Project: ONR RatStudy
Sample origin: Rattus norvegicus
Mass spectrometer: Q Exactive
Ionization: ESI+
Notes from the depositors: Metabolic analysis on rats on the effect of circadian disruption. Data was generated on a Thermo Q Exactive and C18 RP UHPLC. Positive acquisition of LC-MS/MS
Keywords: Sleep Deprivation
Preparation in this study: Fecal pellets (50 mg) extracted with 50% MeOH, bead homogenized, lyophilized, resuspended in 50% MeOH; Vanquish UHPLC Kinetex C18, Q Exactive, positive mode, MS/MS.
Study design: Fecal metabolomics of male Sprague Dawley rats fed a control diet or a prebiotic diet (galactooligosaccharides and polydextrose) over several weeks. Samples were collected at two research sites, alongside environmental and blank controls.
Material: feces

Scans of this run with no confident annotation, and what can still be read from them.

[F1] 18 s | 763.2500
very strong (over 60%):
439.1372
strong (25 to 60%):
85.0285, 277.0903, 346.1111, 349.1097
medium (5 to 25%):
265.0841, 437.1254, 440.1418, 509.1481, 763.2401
By mass alone: 85.0285 C4H5O2+. No confident formula. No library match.

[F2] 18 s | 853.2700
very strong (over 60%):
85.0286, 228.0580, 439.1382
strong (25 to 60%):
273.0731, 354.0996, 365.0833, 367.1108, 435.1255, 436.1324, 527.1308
By mass alone: 85.0286 C4H5O2+. No confident formula. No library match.

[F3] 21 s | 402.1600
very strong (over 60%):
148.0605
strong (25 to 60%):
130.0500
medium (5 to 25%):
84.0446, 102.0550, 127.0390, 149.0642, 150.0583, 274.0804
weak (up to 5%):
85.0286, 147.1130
By mass alone: 130.0500 C5H8NO3+, 102.0550 C4H8NO2+, 84.0446 C4H6NO+. Often a marker: 84.0446 (glutamate or glutamine fragment); isomers are possible. No confident formula. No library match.

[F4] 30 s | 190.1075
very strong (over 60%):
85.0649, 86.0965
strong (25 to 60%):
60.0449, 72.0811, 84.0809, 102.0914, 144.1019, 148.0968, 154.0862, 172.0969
Composition C8H16NO4+; not identified further. This scan alone may not settle the call. Confidence 0.98.
Peak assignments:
172.0969 C8H14NO3+ (H2O lost)
154.0862 C8H12NO2+ (2 H2O lost)
148.0968 C6H14NO3+ (C2H2O lost)
144.1019 C7H14NO2+ (CH2O2 lost)
102.0914 C5H12NO+ (C3H4O3 lost)
86.0965 C5H12N+
85.0649 C5H9O+
84.0809 C5H10N+
72.0811 C4H10N+
60.0449 C2H6NO+

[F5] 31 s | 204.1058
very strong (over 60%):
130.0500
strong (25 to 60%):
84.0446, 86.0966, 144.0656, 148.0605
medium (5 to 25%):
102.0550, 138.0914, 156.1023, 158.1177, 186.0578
Composition C9H18NO2S+; not identified further. Another ion of the same compound would help confirm this. Confidence 0.90.
Peak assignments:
158.1177 C8H16NO2+ (CH2S lost)
156.1023 C8H14NO2+ (CH4S lost)
138.0914 C8H12NO+ (CH6OS lost)
102.0550 C4H8NO2+
86.0966 C5H12N+
84.0446 C4H6NO+

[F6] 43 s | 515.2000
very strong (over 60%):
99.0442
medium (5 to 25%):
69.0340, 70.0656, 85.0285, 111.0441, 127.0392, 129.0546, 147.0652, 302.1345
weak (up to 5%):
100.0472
By mass alone: 85.0285 C4H5O2+, 70.0656 C4H8N+, 69.0340 C4H5O+. Often a marker: 70.0656 (proline immonium); isomers are possible. No confident formula. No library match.

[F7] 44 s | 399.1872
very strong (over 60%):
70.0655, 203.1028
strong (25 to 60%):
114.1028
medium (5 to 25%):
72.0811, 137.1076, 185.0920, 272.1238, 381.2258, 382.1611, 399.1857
Ion formula probably C17H27N4O7+. Confidence 0.69.
Peak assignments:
399.1857 C17H27N4O7+ precursor
382.1611 C17H24N3O7+ (NH3 lost)
272.1238 C11H18N3O5+
203.1028 C8H15N2O4+
185.0920 C8H13N2O3+
137.1076 C8H13N2+
114.1028 C5H12N3+
72.0811 C4H10N+
70.0655 C4H8N+

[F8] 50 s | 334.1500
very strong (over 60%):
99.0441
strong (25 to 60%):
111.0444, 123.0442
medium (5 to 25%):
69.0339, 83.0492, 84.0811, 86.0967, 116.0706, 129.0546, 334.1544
Ion formula probably C14H24NO8+. Confidence 0.55.
Peak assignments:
129.0546 C6H9O3+
123.0442 C7H7O2+
116.0706 C5H10NO2+
111.0444 C6H7O2+
99.0441 C5H7O2+
86.0967 C5H12N+
84.0811 C5H10N+
83.0492 C5H7O+
69.0339 C4H5O+

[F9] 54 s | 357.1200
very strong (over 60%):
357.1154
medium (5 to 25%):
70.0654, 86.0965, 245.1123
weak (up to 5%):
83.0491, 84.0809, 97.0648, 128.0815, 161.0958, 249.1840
By mass alone: 128.0815 C5H10N3O+, 86.0965 C5H12N+, 84.0809 C5H10N+, 70.0654 C4H8N+. Often a marker: 86.0965 (leucine or isoleucine immonium), 84.0809 (lysine or pipecolate immonium), 70.0654 (proline immonium); isomers are possible. No confident formula. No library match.

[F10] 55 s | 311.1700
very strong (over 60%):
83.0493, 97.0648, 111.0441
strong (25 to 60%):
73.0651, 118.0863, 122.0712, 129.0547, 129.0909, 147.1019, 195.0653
By mass alone: 118.0863 C5H12NO2+, 73.0651 C4H9O+. No confident formula. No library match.

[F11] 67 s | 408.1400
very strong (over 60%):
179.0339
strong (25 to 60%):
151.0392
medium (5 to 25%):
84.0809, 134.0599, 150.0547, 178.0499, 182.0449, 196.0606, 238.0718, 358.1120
Tentative formulas, best first: C18H22N3O8+ (score 0.52, explains 91%). The first would be C18H21N3O8 as [M+H]+. If C18H22N3O8+: assigned ions: 238.0718 C11H12NO5+, 196.0606 C9H10NO4+, 182.0449 C8H8NO4+, 179.0339 C9H7O4+, 178.0499 C9H8NO3+, 151.0392 C8H7O3+, 150.0547 C8H8NO2+, 134.0599 C8H8NO+, 84.0809 C5H10N+. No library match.

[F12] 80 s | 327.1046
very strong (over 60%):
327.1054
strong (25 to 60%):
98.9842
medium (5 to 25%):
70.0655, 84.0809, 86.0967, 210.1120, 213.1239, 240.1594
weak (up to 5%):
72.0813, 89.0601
By mass alone: 89.0601 C4H9O2+, 86.0967 C5H12N+, 84.0809 C5H10N+, 72.0813 C4H10N+, 70.0655 C4H8N+. Often a marker: 89.0601 (polyethylene glycol unit), 86.0967 (leucine or isoleucine immonium), 84.0809 (lysine or pipecolate immonium); isomers are possible. No confident formula. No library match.

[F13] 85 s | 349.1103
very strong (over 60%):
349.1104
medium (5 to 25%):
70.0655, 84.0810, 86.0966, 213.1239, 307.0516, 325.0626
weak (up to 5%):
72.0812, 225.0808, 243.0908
By mass alone: 86.0966 C5H12N+, 84.0810 C5H10N+, 72.0812 C4H10N+, 70.0655 C4H8N+. Often a marker: 86.0966 (leucine or isoleucine immonium), 84.0810 (lysine or pipecolate immonium), 70.0655 (proline immonium); isomers are possible. No confident formula. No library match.

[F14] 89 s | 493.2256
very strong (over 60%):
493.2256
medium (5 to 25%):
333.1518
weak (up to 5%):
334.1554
Ion C20H38NaO12+, likely [M+Na]+ of C20H38O12; structure open. Another ion of the same compound would help confirm this. Confidence 0.90.
Peak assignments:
493.2256 C20H38NaO12+ precursor
333.1518 C13H26NaO8+

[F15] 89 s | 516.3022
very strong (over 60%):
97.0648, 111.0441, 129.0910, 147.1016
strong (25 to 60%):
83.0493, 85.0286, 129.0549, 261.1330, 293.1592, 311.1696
By mass alone: 85.0286 C4H5O2+. Tentative formulas, best first: C22H46NO12+ (score 0.21, explains 98%); C26H46NO7S+ (score 0.11, explains 98%). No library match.

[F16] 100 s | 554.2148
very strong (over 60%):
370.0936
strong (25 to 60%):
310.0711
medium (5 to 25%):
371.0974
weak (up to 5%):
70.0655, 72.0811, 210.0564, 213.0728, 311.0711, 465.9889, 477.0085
Tentative formulas, best first: C31H33NNaO7+ (score 0.09, explains 80%). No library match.

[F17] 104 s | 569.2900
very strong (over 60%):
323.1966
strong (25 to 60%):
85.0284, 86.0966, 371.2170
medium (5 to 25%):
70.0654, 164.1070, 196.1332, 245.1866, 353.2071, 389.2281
Losses from the precursor: C6H12O6 to 389.2281, C12H20O10 to 245.1866. By mass alone: 86.0966 C5H12N+, 85.0284 C4H5O2+, 70.0654 C4H8N+. Often a marker: 86.0966 (leucine or isoleucine immonium), 70.0654 (proline immonium); isomers are possible. No confident formula. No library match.

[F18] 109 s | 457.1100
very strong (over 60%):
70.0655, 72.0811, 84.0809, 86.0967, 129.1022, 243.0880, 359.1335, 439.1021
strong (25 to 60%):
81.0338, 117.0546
[M+H]+ of C17H21N4O9P, probably flavin mononucleotide, Cc1cc2nc3c(O)nc(=O)nc-3n(CC(O)C(O)C(O)COP(=O)(O)O)c2cc1C. Confidence 0.83.
Peak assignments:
439.1021 C17H20N4O8P+ (H2O lost)
359.1335 C17H19N4O5+ (piece *CC(O)C(O)C(O)Cn1c2nc(=O)nc(O)c-2nc2cc(C)c(C)cc21)
129.1022 C6H13N2O+
117.0546 C5H9O3+
86.0967 C5H12N+
84.0809 C5H10N+
81.0338 C5H5O+
72.0811 C4H10N+
70.0655 C4H8N+
Candidates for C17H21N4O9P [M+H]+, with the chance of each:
flavin mononucleotide, Cc1cc2nc3c(O)nc(=O)nc-3n(CC(O)C(O)C(O)COP(=O)(O)O)c2cc1C: 0.83
Cc1cc2nc3c(=O)[nH]c(=O)nc-3n(CC(O)C(OP(=O)(O)O)C(O)CO)c2cc1C: 0.04
none of these: 0.13

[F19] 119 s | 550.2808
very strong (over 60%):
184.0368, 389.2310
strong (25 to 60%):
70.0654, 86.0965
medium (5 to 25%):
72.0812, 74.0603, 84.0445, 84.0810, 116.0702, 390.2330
Tentative formulas, best first: C32H40NO7+ (score 0.51, explains 89%). If C32H40NO7+: assigned ions: 389.2310 C23H33O5+, 116.0702 C5H10NO2+, 86.0965 C5H12N+, 84.0810 C5H10N+, 84.0445 C4H6NO+, 74.0603 C3H8NO+, 72.0812 C4H10N+, 70.0654 C4H8N+. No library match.

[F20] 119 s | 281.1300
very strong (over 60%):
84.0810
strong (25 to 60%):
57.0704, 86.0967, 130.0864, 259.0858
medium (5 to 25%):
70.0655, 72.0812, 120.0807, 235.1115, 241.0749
By mass alone: 120.0807 C8H10N+, 86.0967 C5H12N+, 84.0810 C5H10N+, 72.0812 C4H10N+, 70.0655 C4H8N+, 57.0704 C4H9+. Often a marker: 120.0807 (phenylalanine immonium), 86.0967 (leucine or isoleucine immonium), 84.0810 (lysine or pipecolate immonium); isomers are possible. No confident formula. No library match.

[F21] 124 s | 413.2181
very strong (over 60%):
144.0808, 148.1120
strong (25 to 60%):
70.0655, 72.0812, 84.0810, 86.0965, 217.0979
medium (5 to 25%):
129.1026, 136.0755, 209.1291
Ion formula probably C22H29N4O4+. Confidence 0.53.
Peak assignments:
217.0979 C12H13N2O2+
209.1291 C11H17N2O2+
148.1120 C10H14N+
144.0808 C10H10N+
136.0755 C8H10NO+
129.1026 C6H13N2O+
86.0965 C5H12N+
84.0810 C5H10N+
72.0812 C4H10N+
70.0655 C4H8N+

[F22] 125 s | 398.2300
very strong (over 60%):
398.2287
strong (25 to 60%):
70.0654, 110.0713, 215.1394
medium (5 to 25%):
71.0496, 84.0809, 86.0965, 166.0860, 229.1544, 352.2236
Losses from the precursor: CH2O2 to 352.2236. Tentative formulas, best first: C19H32N3O6+ (score 0.54, explains 97%). The first would be C19H31N3O6 as [M+H]+. If C19H32N3O6+: assigned ions: 352.2236 C18H30N3O4+, 229.1544 C11H21N2O3+, 215.1394 C10H19N2O3+, 166.0860 C9H12NO2+, 110.0713 C5H8N3+, 86.0965 C5H12N+, 84.0809 C5H10N+, 71.0496 C4H7O+, 70.0654 C4H8N+. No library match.

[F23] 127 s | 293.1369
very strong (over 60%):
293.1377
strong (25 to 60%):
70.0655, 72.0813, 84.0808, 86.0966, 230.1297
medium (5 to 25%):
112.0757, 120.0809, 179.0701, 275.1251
Losses from the precursor: H2O to 275.1251. By mass alone: 120.0809 C8H10N+, 86.0966 C5H12N+, 84.0808 C5H10N+, 72.0813 C4H10N+, 70.0655 C4H8N+. Often a marker: 120.0809 (phenylalanine immonium), 86.0966 (leucine or isoleucine immonium), 84.0808 (lysine or pipecolate immonium); isomers are possible. No confident formula. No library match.

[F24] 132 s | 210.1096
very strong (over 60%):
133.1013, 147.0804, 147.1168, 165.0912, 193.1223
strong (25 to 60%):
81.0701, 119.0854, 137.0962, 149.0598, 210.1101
Ion formula probably C9H17NNaO3+. Another ion of the same compound would help confirm this.

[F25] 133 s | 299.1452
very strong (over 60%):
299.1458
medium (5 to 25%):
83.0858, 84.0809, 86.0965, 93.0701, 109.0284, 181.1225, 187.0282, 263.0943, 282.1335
By mass alone: 93.0701 C7H9+, 86.0965 C5H12N+, 84.0809 C5H10N+, 83.0858 C6H11+. Often a marker: 86.0965 (leucine or isoleucine immonium), 84.0809 (lysine or pipecolate immonium); isomers are possible. No confident formula. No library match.

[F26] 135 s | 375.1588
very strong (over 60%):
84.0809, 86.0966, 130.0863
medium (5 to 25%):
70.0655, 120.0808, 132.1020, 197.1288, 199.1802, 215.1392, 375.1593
By mass alone: 120.0808 C8H10N+, 86.0966 C5H12N+, 84.0809 C5H10N+, 70.0655 C4H8N+. Often a marker: 86.0966 (leucine or isoleucine immonium), 84.0809 (lysine or pipecolate immonium); isomers are possible. Tentative formulas, best first: C16H27N2O6S+ (score 0.16, explains 94%). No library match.

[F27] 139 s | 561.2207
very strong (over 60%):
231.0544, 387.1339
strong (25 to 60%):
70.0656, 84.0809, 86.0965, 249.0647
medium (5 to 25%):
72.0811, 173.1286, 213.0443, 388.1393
By mass alone: 86.0965 C5H12N+, 84.0809 C5H10N+, 72.0811 C4H10N+, 70.0656 C4H8N+. Often a marker: 86.0965 (leucine or isoleucine immonium), 84.0809 (lysine or pipecolate immonium), 70.0656 (proline immonium); isomers are possible. No confident formula. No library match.

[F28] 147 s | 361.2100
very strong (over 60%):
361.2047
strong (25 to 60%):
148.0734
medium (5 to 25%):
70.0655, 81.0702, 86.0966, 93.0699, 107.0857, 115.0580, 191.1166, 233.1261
By mass alone: 107.0857 C8H11+, 93.0699 C7H9+, 86.0966 C5H12N+, 81.0702 C6H9+, 70.0655 C4H8N+. Often a marker: 86.0966 (leucine or isoleucine immonium), 70.0655 (proline immonium); isomers are possible. No confident formula. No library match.

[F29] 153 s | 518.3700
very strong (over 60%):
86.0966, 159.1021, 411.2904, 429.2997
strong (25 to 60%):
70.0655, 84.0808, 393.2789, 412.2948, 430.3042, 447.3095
By mass alone: 159.1021 C8H15O3+, 86.0966 C5H12N+, 84.0808 C5H10N+, 70.0655 C4H8N+. Often a marker: 86.0966 (leucine or isoleucine immonium), 84.0808 (lysine or pipecolate immonium), 70.0655 (proline immonium); isomers are possible. No confident formula. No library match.

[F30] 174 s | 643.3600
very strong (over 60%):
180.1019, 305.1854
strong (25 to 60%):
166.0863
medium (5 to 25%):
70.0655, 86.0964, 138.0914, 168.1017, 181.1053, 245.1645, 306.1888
By mass alone: 86.0964 C5H12N+, 70.0655 C4H8N+. No confident formula. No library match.

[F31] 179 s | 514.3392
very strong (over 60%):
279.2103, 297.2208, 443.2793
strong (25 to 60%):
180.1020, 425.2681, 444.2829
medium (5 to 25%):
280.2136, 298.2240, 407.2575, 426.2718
Ion formula probably C27H48NO8+. Confidence 0.78.
Peak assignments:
443.2793 C27H39O5+ (H9NO3 lost)
425.2681 C27H37O4+ (H11NO4 lost)
279.2103 C21H27+
180.1020 C10H14NO2+

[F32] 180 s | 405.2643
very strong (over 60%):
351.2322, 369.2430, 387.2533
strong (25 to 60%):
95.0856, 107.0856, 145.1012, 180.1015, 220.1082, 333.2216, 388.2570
Losses from the precursor: H2O to 387.2533, 2 H2O to 369.2430, 3 H2O to 351.2322. By mass alone: 145.1012 C11H13+, 107.0856 C8H11+, 95.0856 C7H11+. No confident formula. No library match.

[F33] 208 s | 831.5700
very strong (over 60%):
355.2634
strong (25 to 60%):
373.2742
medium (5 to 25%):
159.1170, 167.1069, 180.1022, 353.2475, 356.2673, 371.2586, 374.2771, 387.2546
By mass alone: 159.1170 C12H15+. No confident formula. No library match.

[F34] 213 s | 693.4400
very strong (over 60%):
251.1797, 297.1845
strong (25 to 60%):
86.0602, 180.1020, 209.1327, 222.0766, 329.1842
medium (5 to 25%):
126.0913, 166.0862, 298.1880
By mass alone: 86.0602 C4H8NO+. No confident formula. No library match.
